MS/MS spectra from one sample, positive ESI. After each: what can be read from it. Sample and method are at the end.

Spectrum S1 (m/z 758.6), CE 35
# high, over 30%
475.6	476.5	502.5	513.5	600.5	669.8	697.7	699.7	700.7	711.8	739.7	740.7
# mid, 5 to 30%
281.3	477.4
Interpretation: Best ion formula, uncertain: C42H81NO8P+. This spectrum alone may not be enough to confirm it. RT 3289 s.

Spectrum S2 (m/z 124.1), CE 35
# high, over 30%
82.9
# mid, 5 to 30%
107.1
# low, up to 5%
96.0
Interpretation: Best ion formula, uncertain: C6H10N3+. This spectrum alone may not be enough to confirm it. RT 3290 s.

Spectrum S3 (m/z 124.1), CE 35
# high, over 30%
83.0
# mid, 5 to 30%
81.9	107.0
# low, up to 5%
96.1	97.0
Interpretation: Best ion formula, uncertain: C6H10N3+. This spectrum alone may not be enough to confirm it. RT 3287 s.

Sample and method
Listed for the study as a whole: Medicago truncatula, blank sample
Mass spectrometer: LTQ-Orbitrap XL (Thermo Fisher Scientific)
Sample metadata: tissue: shoot; organism: Medicago truncatula; cultivar: Jemalong A17
Study: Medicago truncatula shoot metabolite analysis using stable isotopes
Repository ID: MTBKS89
